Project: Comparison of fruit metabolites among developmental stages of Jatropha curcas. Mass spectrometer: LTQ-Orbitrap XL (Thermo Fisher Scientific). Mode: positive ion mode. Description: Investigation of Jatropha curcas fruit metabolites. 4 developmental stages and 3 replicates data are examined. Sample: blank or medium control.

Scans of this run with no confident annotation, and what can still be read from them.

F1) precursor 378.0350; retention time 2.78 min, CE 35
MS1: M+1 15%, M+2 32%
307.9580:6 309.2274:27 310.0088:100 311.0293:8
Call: Likely inorganic or metal-containing ion. A better scan would help confirm this. (p = 0.78)

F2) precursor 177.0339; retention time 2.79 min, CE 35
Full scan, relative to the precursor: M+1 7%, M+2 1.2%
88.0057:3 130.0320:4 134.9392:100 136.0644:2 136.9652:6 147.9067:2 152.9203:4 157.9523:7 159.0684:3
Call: Likely inorganic or metal-containing ion. (p = 0.80)

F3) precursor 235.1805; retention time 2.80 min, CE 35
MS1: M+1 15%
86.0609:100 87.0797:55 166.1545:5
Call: Ion formula probably C14H23N2O+. A better scan would help confirm this. (p = 0.69).
Peaks:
- 86.0609 = C4H8NO+ loss of C10H15N
- 87.0797 = C5H11O+ loss of C9H12N2

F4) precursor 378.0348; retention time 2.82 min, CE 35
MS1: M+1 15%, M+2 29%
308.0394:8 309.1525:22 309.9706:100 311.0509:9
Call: Likely inorganic or metal-containing ion. A better scan would help confirm this. (p = 0.78)

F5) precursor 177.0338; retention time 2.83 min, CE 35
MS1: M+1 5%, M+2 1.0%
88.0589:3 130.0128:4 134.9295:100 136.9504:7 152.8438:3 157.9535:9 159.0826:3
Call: Likely inorganic or metal-containing ion. A better scan would help confirm this. (p = 0.78)

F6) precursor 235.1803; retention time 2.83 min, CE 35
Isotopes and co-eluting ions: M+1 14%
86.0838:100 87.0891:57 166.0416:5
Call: Ion formula probably C14H23N2O+. A better scan would help confirm this. (p = 0.69)

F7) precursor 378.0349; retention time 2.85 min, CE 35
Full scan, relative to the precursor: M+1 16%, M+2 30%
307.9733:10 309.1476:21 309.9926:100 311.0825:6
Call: Likely inorganic or metal-containing ion. A better scan would help confirm this. (p = 0.78)

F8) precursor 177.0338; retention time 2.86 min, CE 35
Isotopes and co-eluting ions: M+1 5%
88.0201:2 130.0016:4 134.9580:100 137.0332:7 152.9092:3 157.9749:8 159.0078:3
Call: Likely inorganic or metal-containing ion. A better scan would help confirm this. (p = 0.78)

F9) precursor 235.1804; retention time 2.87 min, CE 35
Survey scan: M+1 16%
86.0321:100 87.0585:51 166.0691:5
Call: Ion formula probably C14H23N2O+. A better scan would help confirm this. Some main peaks are unassigned, so the spectrum may be mixed.

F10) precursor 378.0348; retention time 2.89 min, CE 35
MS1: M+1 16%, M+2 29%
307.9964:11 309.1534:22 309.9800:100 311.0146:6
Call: Likely inorganic or metal-containing ion. A better scan would help confirm this. (p = 0.78)

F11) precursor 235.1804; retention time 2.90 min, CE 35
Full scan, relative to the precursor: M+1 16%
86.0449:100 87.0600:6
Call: Ion formula probably C14H23N2O+. A better scan would help confirm this. Some main peaks are unassigned, so the spectrum may be mixed.

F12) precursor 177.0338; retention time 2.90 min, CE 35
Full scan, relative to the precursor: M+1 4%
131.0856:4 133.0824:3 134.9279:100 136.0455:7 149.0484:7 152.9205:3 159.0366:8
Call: Likely inorganic or metal-containing ion. A better scan would help confirm this. (p = 0.78)

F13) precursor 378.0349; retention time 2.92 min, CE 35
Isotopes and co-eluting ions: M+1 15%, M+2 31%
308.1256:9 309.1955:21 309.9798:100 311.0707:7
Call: Likely inorganic or metal-containing ion. A better scan would help confirm this. (p = 0.78)

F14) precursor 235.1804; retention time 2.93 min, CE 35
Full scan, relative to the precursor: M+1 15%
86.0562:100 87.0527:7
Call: Ion formula probably C14H23N2O+. A better scan would help confirm this. Some main peaks are unassigned, so the spectrum may be mixed.

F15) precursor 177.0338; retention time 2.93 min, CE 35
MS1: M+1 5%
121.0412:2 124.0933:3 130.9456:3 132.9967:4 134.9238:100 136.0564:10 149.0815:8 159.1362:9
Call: Likely inorganic or metal-containing ion. A better scan would help confirm this. (p = 0.78)
